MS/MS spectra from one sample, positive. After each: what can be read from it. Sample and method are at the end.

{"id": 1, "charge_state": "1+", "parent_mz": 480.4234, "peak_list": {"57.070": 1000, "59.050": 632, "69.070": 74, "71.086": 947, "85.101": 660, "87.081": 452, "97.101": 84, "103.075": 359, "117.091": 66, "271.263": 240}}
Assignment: Likely formula C26H54O6 ([M+NH4]+, ion C26H58NO6+). Class: Organooxygen compounds. Confidence 0.82. RT 9.0 min.
Candidates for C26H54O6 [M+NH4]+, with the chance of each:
- 12% CCCCCCCCCCCCOCCOCC(C)OCC(C)OCC(C)OCC(C)O (in silico)
- 88% other
Peaks:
- 57.070 = C4H9+
- 59.050 = C3H7O+
- 69.070 = C5H9+
- 71.086 = C5H11+
- 85.101 = C6H13+
- 87.081 = C5H11O+
- 97.101 = C7H13+
- 103.075 = C5H11O2+
- 117.091 = C6H13O2+

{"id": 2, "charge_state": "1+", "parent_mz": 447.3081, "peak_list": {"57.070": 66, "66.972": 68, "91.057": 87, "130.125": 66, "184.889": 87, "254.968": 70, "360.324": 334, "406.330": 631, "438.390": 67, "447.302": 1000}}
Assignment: Fragments with one fitting formula: 57.070 C4H9+. No confident formula. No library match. RT 9.0 min.

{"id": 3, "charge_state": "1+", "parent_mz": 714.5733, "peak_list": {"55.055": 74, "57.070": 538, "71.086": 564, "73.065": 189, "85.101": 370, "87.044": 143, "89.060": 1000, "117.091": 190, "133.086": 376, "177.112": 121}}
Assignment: Tentatively CCCCCCCCCCCCCCCCCOCCOCCOCCOCCOCCOCCOCCOCCOCCOCCO or a related isomer (C37H76O11, [M+NH4]+). Confidence 0.51. RT 9.0 min.
Peaks:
- 55.055 = C4H7+
- 57.070 = C4H9+
- 71.086 = C5H11+
- 73.065 = C4H9O+
- 85.101 = C6H13+
- 87.044 = C4H7O2+
- 117.091 = C6H13O2+

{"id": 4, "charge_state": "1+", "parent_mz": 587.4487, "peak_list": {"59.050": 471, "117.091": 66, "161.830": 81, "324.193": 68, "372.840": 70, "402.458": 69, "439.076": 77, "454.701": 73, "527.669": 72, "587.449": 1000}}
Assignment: Tentatively CCCCCCCCCCCCCCCCOCC(C)OCCOCCOCCOCCOCCOCCO or a related isomer (C31H64O8, [M+Na]+). Class: Organooxygen compounds. Another ion of the same compound would help confirm this. Confidence 0.51. RT 9.1 min.
Peaks:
- 59.050 = C3H7O+
- 117.091 = C6H13O2+
- 587.449 = C31H64NaO8+ precursor

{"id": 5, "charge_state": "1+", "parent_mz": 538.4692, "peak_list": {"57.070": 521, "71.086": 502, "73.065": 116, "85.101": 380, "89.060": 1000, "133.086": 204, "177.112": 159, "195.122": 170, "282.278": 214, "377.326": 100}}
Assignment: Tentatively CCCCCCCCCCCCCCCCCOCCOCCOCCOCCOCCOCCO or a related isomer (C29H60O7, [M+NH4]+). Class: Organooxygen compounds. Confidence 0.57. RT 9.1 min.
Candidates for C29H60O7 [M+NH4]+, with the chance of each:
- 57% CCCCCCCCCCCCCCCCCOCCOCCOCCOCCOCCOCCO
- 43% other
Peaks:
- 57.070 = C4H9+
- 71.086 = C5H11+
- 73.065 = C4H9O+
- 85.101 = C6H13+
- 195.122 = C8H19O5+
- 377.326 = C21H45O5+ loss of C8H19NO2

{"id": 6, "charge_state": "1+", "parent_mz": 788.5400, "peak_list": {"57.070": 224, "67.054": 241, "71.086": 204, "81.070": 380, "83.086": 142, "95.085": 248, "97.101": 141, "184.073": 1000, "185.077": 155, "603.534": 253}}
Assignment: Likely formula C42H78NO10P ([M+H]+, ion C42H79NO10P+). Class: Glycerophospholipids. Confidence 0.95. RT 9.1 min.
Peaks:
- 57.070 = C4H9+
- 67.054 = C5H7+
- 71.086 = C5H11+
- 81.070 = C6H9+
- 83.086 = C6H11+
- 95.085 = C7H11+
- 97.101 = C7H13+
- 184.073 = C5H15NO4P+
- 603.534 = C39H71O4+ loss of C3H8NO6P

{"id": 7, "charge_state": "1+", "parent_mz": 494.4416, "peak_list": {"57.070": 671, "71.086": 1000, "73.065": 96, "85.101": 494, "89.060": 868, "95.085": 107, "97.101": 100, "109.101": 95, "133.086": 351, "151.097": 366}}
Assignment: Tentatively CCCCCCCCCCCCCCCCCOCCOCCOCCOCCOCCO or a related isomer (C27H56O6, [M+NH4]+). Class: Organooxygen compounds. Confidence 0.52. RT 9.2 min.
Candidates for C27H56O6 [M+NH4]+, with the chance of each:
- 8% CCCCCCCCCCCCCCCCCOCCOCCOCCOCCOCCO
- 3% CCCCCCCCCCCCCCOCC(C)OCC(C)OCC(C)OCCOCCO
- 89% other
Peaks:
- 57.070 = C4H9+
- 71.086 = C5H11+
- 73.065 = C4H9O+
- 85.101 = C6H13+
- 95.085 = C7H11+
- 97.101 = C7H13+
- 109.101 = C8H13+
- 151.097 = C6H15O4+

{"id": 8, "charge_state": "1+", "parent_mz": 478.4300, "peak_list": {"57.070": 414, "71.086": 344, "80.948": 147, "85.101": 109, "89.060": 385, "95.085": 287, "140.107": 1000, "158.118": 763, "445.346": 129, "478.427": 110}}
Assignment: Fragments with one fitting formula: 158.118 C8H16NO2+, 140.107 C8H14NO+, 95.085 C7H11+, 89.060 C4H9O2+, 85.101 C6H13+, 71.086 C5H11+, 57.070 C4H9+. No confident formula. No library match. RT 9.2 min.

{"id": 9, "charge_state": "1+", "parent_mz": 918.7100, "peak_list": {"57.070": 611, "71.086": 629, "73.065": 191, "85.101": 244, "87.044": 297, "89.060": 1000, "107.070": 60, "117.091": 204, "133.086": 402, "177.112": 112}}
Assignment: Fragments with one fitting formula: 133.086 C6H13O3+, 117.091 C6H13O2+, 107.070 C4H11O3+, 89.060 C4H9O2+, 87.044 C4H7O2+, 85.101 C6H13+, 73.065 C4H9O+, 71.086 C5H11+, 57.070 C4H9+. No confident formula. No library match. RT 9.3 min.

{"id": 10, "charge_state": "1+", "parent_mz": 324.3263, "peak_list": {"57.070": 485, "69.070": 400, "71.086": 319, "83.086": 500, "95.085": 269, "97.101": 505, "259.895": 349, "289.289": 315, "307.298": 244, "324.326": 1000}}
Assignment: Probably FA 21:1 amide, C21H41NO, as [M+H]+. Confidence 0.71. RT 9.3 min.
Peaks:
- 57.070 = C4H9+
- 69.070 = C5H9+
- 71.086 = C5H11+
- 83.086 = C6H11+
- 95.085 = C7H11+
- 97.101 = C7H13+
- 289.289 = C21H37+ loss of H2O + NH3
- 324.326 = C21H42NO+ precursor

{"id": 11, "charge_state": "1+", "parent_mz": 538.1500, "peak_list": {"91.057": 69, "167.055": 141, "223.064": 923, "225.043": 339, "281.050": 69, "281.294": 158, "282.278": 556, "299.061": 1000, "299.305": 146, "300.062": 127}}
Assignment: Likely siloxane background ion. Confidence 0.95. RT 9.4 min.

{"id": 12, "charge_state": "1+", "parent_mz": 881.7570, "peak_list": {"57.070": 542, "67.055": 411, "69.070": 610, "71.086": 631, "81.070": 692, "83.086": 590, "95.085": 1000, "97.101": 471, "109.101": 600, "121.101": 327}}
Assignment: Likely formula C55H102O6 ([M+Na]+, ion C55H102NaO6+). Class: Glycerolipids. Confidence 0.89. RT 9.6 min.
Peaks:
- 57.070 = C4H9+
- 67.055 = C5H7+
- 69.070 = C5H9+
- 71.086 = C5H11+
- 81.070 = C6H9+
- 83.086 = C6H11+
- 95.085 = C7H11+
- 97.101 = C7H13+
- 109.101 = C8H13+
- 121.101 = C9H13+

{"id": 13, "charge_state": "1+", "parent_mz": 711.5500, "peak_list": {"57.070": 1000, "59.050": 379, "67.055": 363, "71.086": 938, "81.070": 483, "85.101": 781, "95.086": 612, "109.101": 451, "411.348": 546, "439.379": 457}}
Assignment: Likely formula C43H76O6 ([M+Na]+, ion C43H76NaO6+). Class: Glycerolipids. Confidence 0.81. RT 9.7 min.
Peaks:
- 57.070 = C4H9+
- 59.050 = C3H7O+
- 67.055 = C5H7+
- 71.086 = C5H11+
- 81.070 = C6H9+
- 85.101 = C6H13+
- 95.086 = C7H11+
- 109.101 = C8H13+
- 411.348 = C25H47O4+
- 439.379 = C27H51O4+

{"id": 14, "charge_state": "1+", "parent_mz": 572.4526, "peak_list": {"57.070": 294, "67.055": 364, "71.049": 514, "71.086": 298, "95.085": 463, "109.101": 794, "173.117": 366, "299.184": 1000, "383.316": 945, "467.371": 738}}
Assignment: Ion formula probably C32H62NO7+. RT 9.8 min.
Peaks:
- 57.070 = C4H9+
- 67.055 = C5H7+
- 71.049 = C4H7O+
- 71.086 = C5H11+
- 95.085 = C7H11+
- 109.101 = C8H13+
- 173.117 = C9H17O3+
- 299.184 = C16H27O5+
- 383.316 = C23H43O4+ loss of C9H19NO3

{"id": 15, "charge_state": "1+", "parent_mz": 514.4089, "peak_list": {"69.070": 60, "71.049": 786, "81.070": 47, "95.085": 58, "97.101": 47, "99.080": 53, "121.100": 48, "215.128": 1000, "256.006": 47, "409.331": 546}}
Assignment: Ion formula probably C29H56NO6+. RT 9.8 min.
Peaks:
- 69.070 = C5H9+
- 71.049 = C4H7O+
- 81.070 = C6H9+
- 95.085 = C7H11+
- 97.101 = C7H13+
- 99.080 = C6H11O+
- 121.100 = C9H13+
- 215.128 = C11H19O4+
- 409.331 = C25H45O4+ loss of C4H11NO2

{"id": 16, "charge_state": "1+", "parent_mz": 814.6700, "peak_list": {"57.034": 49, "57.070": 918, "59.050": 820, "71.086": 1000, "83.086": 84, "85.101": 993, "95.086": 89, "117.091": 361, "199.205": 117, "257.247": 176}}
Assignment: Fragments with one fitting formula: 117.091 C6H13O2+, 95.086 C7H11+, 85.101 C6H13+, 83.086 C6H11+, 71.086 C5H11+, 59.050 C3H7O+, 57.070 C4H9+. No confident formula. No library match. RT 9.8 min.

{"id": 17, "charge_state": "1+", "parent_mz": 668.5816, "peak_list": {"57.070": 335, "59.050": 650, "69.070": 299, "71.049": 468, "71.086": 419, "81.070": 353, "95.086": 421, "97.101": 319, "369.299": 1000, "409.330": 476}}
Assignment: Likely formula C40H74O6 ([M+NH4]+, ion C40H78NO6+). Class: Glycerolipids. Confidence 0.92. RT 10.0 min.
Peaks:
- 57.070 = C4H9+
- 59.050 = C3H7O+
- 69.070 = C5H9+
- 71.049 = C4H7O+
- 71.086 = C5H11+
- 81.070 = C6H9+
- 95.086 = C7H11+
- 97.101 = C7H13+
- 369.299 = C22H41O4+
- 409.330 = C25H45O4+

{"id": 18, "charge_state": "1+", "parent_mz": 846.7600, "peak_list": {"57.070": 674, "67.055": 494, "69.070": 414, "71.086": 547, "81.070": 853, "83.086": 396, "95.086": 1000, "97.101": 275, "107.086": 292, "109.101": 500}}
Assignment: Fragments with one fitting formula: 109.101 C8H13+, 107.086 C8H11+, 97.101 C7H13+, 95.086 C7H11+, 83.086 C6H11+, 81.070 C6H9+, 71.086 C5H11+, 69.070 C5H9+, 67.055 C5H7+, 57.070 C4H9+. No confident formula. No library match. RT 10.1 min.

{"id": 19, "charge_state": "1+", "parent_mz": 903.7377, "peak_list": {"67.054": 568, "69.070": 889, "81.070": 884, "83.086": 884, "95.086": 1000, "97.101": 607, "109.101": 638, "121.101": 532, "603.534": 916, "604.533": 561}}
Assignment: Likely formula C57H100O6 ([M+Na]+, ion C57H100NaO6+). Confidence 0.72. RT 10.2 min.
Peaks:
- 67.054 = C5H7+
- 69.070 = C5H9+
- 81.070 = C6H9+
- 83.086 = C6H11+
- 95.086 = C7H11+
- 97.101 = C7H13+
- 109.101 = C8H13+
- 121.101 = C9H13+

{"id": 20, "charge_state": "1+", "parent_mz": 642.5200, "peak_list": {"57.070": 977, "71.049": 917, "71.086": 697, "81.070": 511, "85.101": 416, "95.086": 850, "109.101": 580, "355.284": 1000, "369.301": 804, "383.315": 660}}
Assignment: Fragments with one fitting formula: 109.101 C8H13+, 95.086 C7H11+, 85.101 C6H13+, 81.070 C6H9+, 71.086 C5H11+, 71.049 C4H7O+, 57.070 C4H9+. No confident formula. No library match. RT 10.2 min.

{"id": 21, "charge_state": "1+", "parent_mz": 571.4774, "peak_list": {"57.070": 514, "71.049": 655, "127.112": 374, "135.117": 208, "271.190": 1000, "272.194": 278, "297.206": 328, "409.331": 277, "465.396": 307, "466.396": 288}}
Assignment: Ion formula probably C33H64NO6+. The selected precursor is its M+1 isotope peak. Confidence 0.87. RT 10.3 min.

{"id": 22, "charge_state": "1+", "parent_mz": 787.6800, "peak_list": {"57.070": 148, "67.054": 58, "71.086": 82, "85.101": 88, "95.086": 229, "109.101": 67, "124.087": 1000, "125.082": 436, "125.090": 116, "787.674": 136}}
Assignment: Ion formula probably C48H92NaO6+. Another ion of the same compound would help confirm this. RT 10.8 min.

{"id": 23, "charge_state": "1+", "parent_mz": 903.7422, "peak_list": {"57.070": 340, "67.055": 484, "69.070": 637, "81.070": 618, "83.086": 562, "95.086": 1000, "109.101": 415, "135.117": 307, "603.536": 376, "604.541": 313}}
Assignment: Likely formula C57H100O6 ([M+Na]+, ion C57H100NaO6+). Class: Glycerolipids. Confidence 0.87. RT 11.7 min.
Peaks:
- 57.070 = C4H9+
- 67.055 = C5H7+
- 69.070 = C5H9+
- 81.070 = C6H9+
- 83.086 = C6H11+
- 95.086 = C7H11+
- 109.101 = C8H13+
- 135.117 = C10H15+
- 603.536 = C39H71O4+

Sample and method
Source given for the study: food fermentation metagenome
MS platform: Q Exactive
Preparation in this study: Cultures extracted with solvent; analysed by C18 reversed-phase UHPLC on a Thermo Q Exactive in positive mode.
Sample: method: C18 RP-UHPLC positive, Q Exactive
Data set: cheese cultures - Jan 2018
Tags: cheese, bacteria, fungi, untargeted
